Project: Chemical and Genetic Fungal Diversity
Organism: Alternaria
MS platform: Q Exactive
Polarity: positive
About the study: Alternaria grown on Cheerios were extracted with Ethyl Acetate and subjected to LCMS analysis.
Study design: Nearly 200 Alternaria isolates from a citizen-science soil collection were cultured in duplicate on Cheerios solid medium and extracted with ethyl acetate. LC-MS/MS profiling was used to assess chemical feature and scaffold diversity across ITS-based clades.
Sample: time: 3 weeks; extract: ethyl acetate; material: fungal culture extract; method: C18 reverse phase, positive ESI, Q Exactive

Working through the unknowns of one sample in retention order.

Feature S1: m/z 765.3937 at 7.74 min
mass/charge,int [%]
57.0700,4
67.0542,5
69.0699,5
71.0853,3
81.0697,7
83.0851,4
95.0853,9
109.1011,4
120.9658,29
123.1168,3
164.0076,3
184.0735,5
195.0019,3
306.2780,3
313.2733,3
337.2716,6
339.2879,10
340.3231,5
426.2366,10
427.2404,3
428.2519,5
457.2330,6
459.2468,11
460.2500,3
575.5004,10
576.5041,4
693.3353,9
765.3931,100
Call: Small ions: 123.1168 C9H15+, 109.1011 C8H13+, 95.0853 C7H11+, 83.0851 C6H11+, 81.0697 C6H9+, 71.0853 C5H11+, 69.0699 C5H9+, 67.0542 C5H7+, 57.0700 C4H9+. No formula scored well. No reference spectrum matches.

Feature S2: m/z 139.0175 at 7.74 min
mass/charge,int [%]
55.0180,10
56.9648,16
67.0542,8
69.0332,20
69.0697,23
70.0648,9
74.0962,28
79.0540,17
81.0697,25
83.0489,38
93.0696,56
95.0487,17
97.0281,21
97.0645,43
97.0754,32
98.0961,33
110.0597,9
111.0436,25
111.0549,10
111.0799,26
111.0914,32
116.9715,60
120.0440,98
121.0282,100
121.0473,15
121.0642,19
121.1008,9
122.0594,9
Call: No formula scored well. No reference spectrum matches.

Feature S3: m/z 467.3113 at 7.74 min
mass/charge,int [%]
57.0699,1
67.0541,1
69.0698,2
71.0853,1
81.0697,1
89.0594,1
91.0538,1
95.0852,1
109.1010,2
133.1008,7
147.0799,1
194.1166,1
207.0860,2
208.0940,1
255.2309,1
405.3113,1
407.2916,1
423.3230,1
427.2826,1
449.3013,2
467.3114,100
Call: Ion C28H44NaO4+, likely [M+Na]+ of C28H44O4; structure open.
Peaks:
  m/z 57.0699 C4H9+
  m/z 67.0541 C5H7+
  m/z 69.0698 C5H9+
  m/z 71.0853 C5H11+
  m/z 81.0697 C6H9+
  m/z 91.0538 C7H7+
  m/z 95.0852 C7H11+
  m/z 109.1010 C8H13+
  m/z 133.1008 C10H13+
  m/z 147.0799 C10H11O+
  m/z 255.2309 C16H31O2+
  m/z 405.3113 C27H42NaO+ (CH2O3 lost)
  m/z 407.2916 C26H40NaO2+ (C2H4O2 lost)
  m/z 423.3230 C27H44NaO2+ (CO2 lost)
  m/z 449.3013 C28H42NaO3+ (H2O lost)
  m/z 467.3114 precursor

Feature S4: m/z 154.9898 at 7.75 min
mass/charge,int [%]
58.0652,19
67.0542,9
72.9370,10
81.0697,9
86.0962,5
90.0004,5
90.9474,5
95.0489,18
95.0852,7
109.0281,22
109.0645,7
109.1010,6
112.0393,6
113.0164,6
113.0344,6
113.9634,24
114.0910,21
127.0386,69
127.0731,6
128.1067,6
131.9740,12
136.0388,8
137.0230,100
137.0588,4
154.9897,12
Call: Likely iron adduct ion: FeC4H7N2O+. This scan alone may not settle the call.

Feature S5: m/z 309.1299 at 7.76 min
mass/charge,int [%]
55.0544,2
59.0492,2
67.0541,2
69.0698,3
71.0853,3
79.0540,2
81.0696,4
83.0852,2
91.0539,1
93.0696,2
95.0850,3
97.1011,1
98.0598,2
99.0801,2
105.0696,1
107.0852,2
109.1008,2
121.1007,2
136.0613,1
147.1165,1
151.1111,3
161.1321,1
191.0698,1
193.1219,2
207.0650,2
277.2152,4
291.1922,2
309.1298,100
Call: Ion C14H22NaO6+, likely [M+Na]+ of C14H22O6; structure open.
Peaks:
  m/z 55.0544 C4H7+
  m/z 59.0492 C3H7O+
  m/z 67.0541 C5H7+
  m/z 69.0698 C5H9+
  m/z 71.0853 C5H11+
  m/z 79.0540 C6H7+
  m/z 81.0696 C6H9+
  m/z 83.0852 C6H11+
  m/z 91.0539 C7H7+
  m/z 93.0696 C7H9+
  m/z 95.0850 C7H11+
  m/z 97.1011 C7H13+
  m/z 99.0801 C6H11O+
  m/z 105.0696 C8H9+
  m/z 107.0852 C8H11+
  m/z 109.1008 C8H13+
  m/z 121.1007 C9H13+
  m/z 147.1165 C11H15+
  m/z 151.1111 C10H15O+
  m/z 161.1321 C12H17+
  m/z 191.0698 C11H11O3+
  m/z 193.1219 C12H17O2+
  m/z 207.0650 C11H11O4+
  m/z 309.1298 precursor

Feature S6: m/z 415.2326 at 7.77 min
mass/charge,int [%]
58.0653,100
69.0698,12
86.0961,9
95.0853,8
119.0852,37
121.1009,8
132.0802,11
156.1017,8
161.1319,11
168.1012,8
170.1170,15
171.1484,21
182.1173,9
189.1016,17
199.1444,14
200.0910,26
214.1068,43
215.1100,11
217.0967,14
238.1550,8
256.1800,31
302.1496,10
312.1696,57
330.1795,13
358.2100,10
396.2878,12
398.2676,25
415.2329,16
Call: Tentatively Tentoxin, CC(C)CC1NC(=O)C(C)N(C)C(=O)CNC(=O)C(=Cc2ccccc2)N(C)C1=O or a related isomer (C22H30N4O4, [M+H]+). Likely class: Carboxylic acids and derivatives.
Ranked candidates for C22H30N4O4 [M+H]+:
  Tentoxin, CC(C)CC1NC(=O)C(C)N(C)C(=O)CNC(=O)C(=Cc2ccccc2)N(C)C1=O, p=0.70
  CC(C)CC1NC(=O)C(=Cc2ccccc2)N(C)C(=O)CNC(=O)C(C)N(C)C1=O, p=0.03
  not listed, p=0.27
Peaks:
  m/z 58.0653 C3H8N+
  m/z 69.0698 C5H9+
  m/z 86.0961 C5H12N+
  m/z 95.0853 C7H11+
  m/z 119.0852 C9H11+
  m/z 121.1009 C9H13+
  m/z 132.0802 C9H10N+
  m/z 156.1017 C8H14NO2+
  m/z 161.1319 C12H17+
  m/z 168.1012 C9H14NO2+
  m/z 170.1170 C9H16NO2+
  m/z 171.1484 C9H19N2O+
  m/z 182.1173 C10H16NO2+
  m/z 189.1016 C11H13N2O+
  m/z 199.1444 C10H19N2O2+
  m/z 200.0910 C9H14NO4+
  m/z 214.1068 C10H16NO4+
  m/z 217.0967 C12H13N2O2+
  m/z 238.1550 C12H20N3O2+
  m/z 256.1800 C16H22N3+
  m/z 302.1496 C16H20N3O3+
  m/z 312.1696 C18H22N3O2+
  m/z 330.1795 C18H24N3O3+ (C4H7NO lost)
  m/z 415.2329 precursor

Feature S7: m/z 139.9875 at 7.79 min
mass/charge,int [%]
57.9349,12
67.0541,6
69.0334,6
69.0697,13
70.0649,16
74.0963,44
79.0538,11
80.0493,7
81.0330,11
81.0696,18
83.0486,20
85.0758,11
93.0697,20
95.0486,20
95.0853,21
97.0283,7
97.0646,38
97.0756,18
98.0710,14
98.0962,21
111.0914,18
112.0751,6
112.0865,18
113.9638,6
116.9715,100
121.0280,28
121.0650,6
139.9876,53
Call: No formula scored well. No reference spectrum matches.

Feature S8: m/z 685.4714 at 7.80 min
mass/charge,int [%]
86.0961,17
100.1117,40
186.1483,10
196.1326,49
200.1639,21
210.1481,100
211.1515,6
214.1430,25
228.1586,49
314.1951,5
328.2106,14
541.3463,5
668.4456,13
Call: Ion C35H65N4O9+, likely [M+NH4]+ of C35H61N3O9; structure open. Likely class: Peptidomimetics.
Ranked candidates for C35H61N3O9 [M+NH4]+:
  Enniatin A1, CCC(C)C1C(=O)OC(C(C)C)C(=O)N(C)C(C(C)CC)C(=O)OC(C(C)C)C(=O)N(C)C(C(C)C)C(=O)OC(C(C)C)C(=O)N1C, p=0.10
  CCC(C)C1C(=O)OC(C(C)C)C(=O)N(C)C(CC(C)C)C(=O)OC(C(C)C)C(=O)N(C)C(C(C)C)C(=O)OC(C(C)C)C(=O)N1C, p=0.03
  not listed, p=0.87
Peaks:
  m/z 86.0961 C5H12N+
  m/z 100.1117 C6H14N+
  m/z 186.1483 C10H20NO2+
  m/z 196.1326 C11H18NO2+
  m/z 200.1639 C11H22NO2+
  m/z 210.1481 C12H20NO2+
  m/z 214.1430 C11H20NO3+
  m/z 228.1586 C12H22NO3+
  m/z 314.1951 C16H28NO5+
  m/z 328.2106 C17H30NO5+
  m/z 541.3463 C28H49N2O8+
  m/z 668.4456 C35H62N3O9+ (NH3 lost)

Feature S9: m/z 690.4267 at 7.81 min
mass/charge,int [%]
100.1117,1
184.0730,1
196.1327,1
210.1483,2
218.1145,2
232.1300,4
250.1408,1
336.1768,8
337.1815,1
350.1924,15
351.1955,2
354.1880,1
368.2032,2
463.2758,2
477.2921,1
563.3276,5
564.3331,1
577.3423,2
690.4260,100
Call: Ion C35H61N3NaO9+, likely [M+Na]+ of C35H61N3O9; structure open. Likely class: Peptidomimetics.
Ranked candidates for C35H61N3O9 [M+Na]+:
  Enniatin A1, CCC(C)C1C(=O)OC(C(C)C)C(=O)N(C)C(C(C)CC)C(=O)OC(C(C)C)C(=O)N(C)C(C(C)C)C(=O)OC(C(C)C)C(=O)N1C, p=0.33
  CCC(C)C1OC(=O)C(C(C)C)N(C)C(=O)C(C(C)C)OC(=O)C(CC(C)C)N(C)C(=O)C(C(C)C)OC(=O)C(C(C)C)N(C)C1=O, p=0.08
  CCC(C)C1C(=O)OC(C(C)C)C(=O)N(C)C(CC(C)C)C(=O)OC(C(C)C)C(=O)N(C)C(C(C)C)C(=O)OC(C(C)C)C(=O)N1C, p=0.06
  Enniatin E, CCC(C)C1C(=O)OC(C(C)C)C(=O)N(C)C(C(C)C)C(=O)OC(C(C)C)C(=O)N(C)C(CC(C)C)C(=O)OC(C(C)C)C(=O)N1C, p=0.05
  not listed, p=0.48
Peaks:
  m/z 100.1117 C6H14N+
  m/z 184.0730 C10H11NNaO+
  m/z 196.1327 C11H18NO2+
  m/z 210.1483 C12H20NO2+
  m/z 218.1145 C11H17NNaO2+
  m/z 232.1300 C12H19NNaO2+
  m/z 250.1408 C12H21NNaO3+
  m/z 354.1880 C16H29NNaO6+
  m/z 368.2032 C17H31NNaO6+
  m/z 463.2758 C23H40N2NaO6+
  m/z 477.2921 C24H42N2NaO6+
  m/z 563.3276 C28H48N2NaO8+
  m/z 577.3423 C29H50N2NaO8+
  m/z 690.4260 precursor

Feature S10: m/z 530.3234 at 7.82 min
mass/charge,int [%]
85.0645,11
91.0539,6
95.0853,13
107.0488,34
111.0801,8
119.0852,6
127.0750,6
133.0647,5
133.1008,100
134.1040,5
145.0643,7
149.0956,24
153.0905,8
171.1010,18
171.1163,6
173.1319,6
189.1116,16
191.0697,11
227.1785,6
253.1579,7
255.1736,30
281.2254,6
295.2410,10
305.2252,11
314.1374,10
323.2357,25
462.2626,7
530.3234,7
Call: Best ion formula, uncertain: C34H44NO4+. This scan alone may not settle the call.
Peaks:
  m/z 85.0645 C5H9O+
  m/z 91.0539 C7H7+
  m/z 95.0853 C7H11+
  m/z 107.0488 C7H7O+
  m/z 111.0801 C7H11O+
  m/z 119.0852 C9H11+
  m/z 127.0750 C7H11O2+
  m/z 133.0647 C9H9O+
  m/z 133.1008 C10H13+
  m/z 145.0643 C10H9O+
  m/z 149.0956 C10H13O+
  m/z 153.0905 C9H13O2+
  m/z 171.1010 C9H15O3+
  m/z 171.1163 C13H15+
  m/z 173.1319 C13H17+
  m/z 189.1116 C9H17O4+
  m/z 191.0697 C11H11O3+
  m/z 227.1785 C17H23+
  m/z 253.1579 C18H21O+
  m/z 255.1736 C18H23O+
  m/z 281.2254 C21H29+
  m/z 295.2410 C22H31+
  m/z 305.2252 C23H29+
  m/z 314.1374 C18H20NO4+
  m/z 323.2357 C23H31O+
  m/z 462.2626 C29H36NO4+ (C5H8 lost)
  m/z 530.3234 precursor

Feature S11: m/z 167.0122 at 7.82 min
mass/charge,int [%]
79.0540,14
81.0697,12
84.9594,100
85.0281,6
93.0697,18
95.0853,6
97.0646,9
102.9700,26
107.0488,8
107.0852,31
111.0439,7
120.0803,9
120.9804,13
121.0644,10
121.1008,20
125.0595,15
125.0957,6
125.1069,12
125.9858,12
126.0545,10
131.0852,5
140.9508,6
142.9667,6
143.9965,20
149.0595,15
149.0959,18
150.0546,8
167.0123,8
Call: Likely calcium adduct ion: CaC5H7N2O2+.

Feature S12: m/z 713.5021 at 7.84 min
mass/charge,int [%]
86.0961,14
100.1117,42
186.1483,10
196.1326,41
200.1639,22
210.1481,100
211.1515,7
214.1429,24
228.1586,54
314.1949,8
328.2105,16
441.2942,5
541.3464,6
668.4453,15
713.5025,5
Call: Mass differences fit C2H7N to 668.4453. Small ions: 100.1117 C6H14N+, 86.0961 C5H12N+. No formula scored well. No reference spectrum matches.

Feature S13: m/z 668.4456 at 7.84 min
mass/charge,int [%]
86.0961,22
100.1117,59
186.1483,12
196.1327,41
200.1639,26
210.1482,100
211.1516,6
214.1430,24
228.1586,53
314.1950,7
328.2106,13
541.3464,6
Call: Tentatively CCC(C)C1C(=O)OC(C(C)C)C(=O)N(C)C(CC(C)C)C(=O)OC(C(C)C)C(=O)N(C)C(C(C)C)C(=O)OC(C(C)C)C(=O)N1C or a related isomer (C35H61N3O9, [M+H]+). Likely class: Peptidomimetics.
Ranked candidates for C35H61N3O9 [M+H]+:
  Enniatin A1, CCC(C)C1C(=O)OC(C(C)C)C(=O)N(C)C(C(C)CC)C(=O)OC(C(C)C)C(=O)N(C)C(C(C)C)C(=O)OC(C(C)C)C(=O)N1C, p=0.30
  CCC(C)C1C(=O)OC(C(C)C)C(=O)N(C)C(CC(C)C)C(=O)OC(C(C)C)C(=O)N(C)C(C(C)C)C(=O)OC(C(C)C)C(=O)N1C, p=0.07
  Enniatin E, CCC(C)C1C(=O)OC(C(C)C)C(=O)N(C)C(C(C)C)C(=O)OC(C(C)C)C(=O)N(C)C(CC(C)C)C(=O)OC(C(C)C)C(=O)N1C, p=0.04
  CCC(C)C1C(=O)OC(C(C)C)C(=O)N(C)C(C(C)C)C(=O)OC(C(C)C)C(=O)N(C)C(C(C)C)C(=O)OC(CC(C)C)C(=O)N1C, p=0.03
  not listed, p=0.56
Peaks:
  m/z 86.0961 C5H12N+
  m/z 100.1117 C6H14N+
  m/z 186.1483 C10H20NO2+
  m/z 196.1327 C11H18NO2+
  m/z 200.1639 C11H22NO2+
  m/z 210.1482 C12H20NO2+
  m/z 214.1430 C11H20NO3+
  m/z 228.1586 C12H22NO3+
  m/z 314.1950 C16H28NO5+
  m/z 328.2106 C17H30NO5+
  m/z 541.3464 C28H49N2O8+

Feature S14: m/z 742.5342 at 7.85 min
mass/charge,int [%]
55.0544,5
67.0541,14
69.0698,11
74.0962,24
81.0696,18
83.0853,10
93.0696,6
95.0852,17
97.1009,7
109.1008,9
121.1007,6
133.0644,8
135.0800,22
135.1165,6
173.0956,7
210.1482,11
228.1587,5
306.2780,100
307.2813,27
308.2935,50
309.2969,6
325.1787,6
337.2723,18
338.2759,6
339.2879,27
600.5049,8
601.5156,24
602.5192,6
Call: Tentatively LNAPE 18:1/N-18:2, CCCCCC=CCC=CCCCCCCCC(=O)NCCOP(=O)(O)OCC(O)COC(=O)CCCCCCCC=CCCCCCCCC or a related isomer (C41H76NO8P, [M+H]+). Likely class: Glycerophospholipids.
Ranked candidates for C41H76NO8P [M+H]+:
  LNAPE 18:1/N-18:2, CCCCCC=CCC=CCCCCCCCC(=O)NCCOP(=O)(O)OCC(O)COC(=O)CCCCCCCC=CCCCCCCCC, p=0.54
  not listed, p=0.46
Peaks:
  m/z 55.0544 C4H7+
  m/z 67.0541 C5H7+
  m/z 69.0698 C5H9+
  m/z 74.0962 C4H12N+
  m/z 81.0696 C6H9+
  m/z 83.0853 C6H11+
  m/z 93.0696 C7H9+
  m/z 95.0852 C7H11+
  m/z 97.1009 C7H13+
  m/z 109.1008 C8H13+
  m/z 121.1007 C9H13+
  m/z 133.0644 C9H9O+
  m/z 135.0800 C9H11O+
  m/z 135.1165 C10H15+
  m/z 173.0956 C12H13O+
  m/z 210.1482 C12H20NO2+
  m/z 228.1587 C12H22NO3+
  m/z 306.2780 C20H36NO+
  m/z 308.2935 C20H38NO+
  m/z 325.1787 C21H25O3+
  m/z 337.2723 C21H37O3+
  m/z 339.2879 C21H39O3+
  m/z 601.5156 C39H69O4+

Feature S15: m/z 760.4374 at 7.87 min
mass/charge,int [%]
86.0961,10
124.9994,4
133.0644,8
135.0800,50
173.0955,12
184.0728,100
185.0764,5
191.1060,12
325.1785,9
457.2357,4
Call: Small ions: 135.0800 C9H11O+, 86.0961 C5H12N+. No formula scored well. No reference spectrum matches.

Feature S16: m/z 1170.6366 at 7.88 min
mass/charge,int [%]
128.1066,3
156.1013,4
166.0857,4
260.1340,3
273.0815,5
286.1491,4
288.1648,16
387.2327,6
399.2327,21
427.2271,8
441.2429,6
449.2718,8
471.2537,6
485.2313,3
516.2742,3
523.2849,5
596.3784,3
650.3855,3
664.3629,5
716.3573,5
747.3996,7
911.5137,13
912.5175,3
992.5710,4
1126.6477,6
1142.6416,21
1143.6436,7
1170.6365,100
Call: Mass differences fit CO to 1142.6416, CO2 to 1126.6477. Small ions: 156.1013 C8H14NO2+, 128.1066 C7H14NO+. No formula scored well. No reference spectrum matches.

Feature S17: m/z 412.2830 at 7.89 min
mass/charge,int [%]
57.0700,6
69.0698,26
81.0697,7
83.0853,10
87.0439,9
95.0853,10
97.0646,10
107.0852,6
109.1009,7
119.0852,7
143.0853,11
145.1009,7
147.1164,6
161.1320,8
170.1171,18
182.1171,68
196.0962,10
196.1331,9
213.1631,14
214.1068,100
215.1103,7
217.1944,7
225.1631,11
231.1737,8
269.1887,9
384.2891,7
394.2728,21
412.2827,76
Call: Composition C26H38NO3+; not identified further.
Peaks:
  m/z 57.0700 C4H9+
  m/z 69.0698 C5H9+
  m/z 81.0697 C6H9+
  m/z 83.0853 C6H11+
  m/z 87.0439 C4H7O2+
  m/z 95.0853 C7H11+
  m/z 97.0646 C6H9O+
  m/z 107.0852 C8H11+
  m/z 109.1009 C8H13+
  m/z 119.0852 C9H11+
  m/z 143.0853 C11H11+
  m/z 145.1009 C11H13+
  m/z 147.1164 C11H15+
  m/z 161.1320 C12H17+
  m/z 170.1171 C9H16NO2+
  m/z 182.1171 C10H16NO2+
  m/z 196.0962 C10H14NO3+
  m/z 196.1331 C11H18NO2+
  m/z 213.1631 C16H21+
  m/z 217.1944 C16H25+
  m/z 225.1631 C17H21+
  m/z 231.1737 C16H23O+
  m/z 269.1887 C19H25O+
  m/z 384.2891 C25H38NO2+ (CO lost)
  m/z 394.2728 C26H36NO2+ (H2O lost)
  m/z 412.2827 precursor

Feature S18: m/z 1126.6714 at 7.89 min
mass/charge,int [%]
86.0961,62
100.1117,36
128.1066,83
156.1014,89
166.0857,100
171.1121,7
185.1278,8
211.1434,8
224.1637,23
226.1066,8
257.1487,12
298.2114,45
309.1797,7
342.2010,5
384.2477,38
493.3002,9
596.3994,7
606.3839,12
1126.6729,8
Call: Tentatively SDZ 90-215, CCC(C)C1C(=O)N(C)C(C(C)CC)C(=O)NCC(=O)N(C)C(C(C)C)C(=O)NC(Cc2ccc(OC)cc2)C(=O)OC(C)C(=O)N2CCCCC2C(=O)N(C)C(C(C)C)C(=O)NC(C(C)C)C(=O)N(C)C(CC(=O)O)C(=O)N1C or a related isomer (C57H91N9O14, [M+H]+).
Ranked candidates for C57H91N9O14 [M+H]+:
  SDZ 90-215, CCC(C)C1C(=O)N(C)C(C(C)CC)C(=O)NCC(=O)N(C)C(C(C)C)C(=O)NC(Cc2ccc(OC)cc2)C(=O)OC(C)C(=O)N2CCCCC2C(=O)N(C)C(C(C)C)C(=O)NC(C(C)C)C(=O)N(C)C(CC(=O)O)C(=O)N1C, p=0.39
  not listed, p=0.61
Peaks:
  m/z 86.0961 C5H12N+
  m/z 100.1117 C6H14N+
  m/z 128.1066 C7H14NO+
  m/z 156.1014 C8H14NO2+
  m/z 166.0857 C9H12NO2+
  m/z 171.1121 C8H15N2O2+
  m/z 185.1278 C9H17N2O2+
  m/z 211.1434 C11H19N2O2+
  m/z 224.1637 C13H22NO2+
  m/z 226.1066 C11H16NO4+
  m/z 257.1487 C12H21N2O4+
  m/z 298.2114 C15H28N3O3+
  m/z 309.1797 C16H25N2O4+
  m/z 342.2010 C16H28N3O5+
  m/z 384.2477 C19H34N3O5+
  m/z 1126.6729 precursor

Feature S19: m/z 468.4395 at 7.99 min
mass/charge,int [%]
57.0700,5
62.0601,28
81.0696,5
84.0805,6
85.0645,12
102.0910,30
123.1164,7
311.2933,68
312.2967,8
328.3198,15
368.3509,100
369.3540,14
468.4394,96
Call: Likely CCCCCCCCCCCCCCCCCC(=O)OCCN1C(C)(C)CC(O)CC1(C)C or a close isomer (C29H57NO3, [M+H]+). Likely class: Fatty Acyls.
Ranked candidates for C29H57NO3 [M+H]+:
  CCCCCCCCCCCCCCCCCC(=O)OCCN1C(C)(C)CC(O)CC1(C)C, p=0.71
  not listed, p=0.29
Peaks:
  m/z 57.0700 C4H9+
  m/z 62.0601 C2H8NO+
  m/z 81.0696 C6H9+
  m/z 84.0805 C5H10N+
  m/z 85.0645 C5H9O+
  m/z 102.0910 C5H12NO+
  m/z 123.1164 C9H15+
  m/z 311.2933 C20H39O2+
  m/z 328.3198 C20H42NO2+
  m/z 368.3509 C23H46NO2+
  m/z 468.4394 precursor
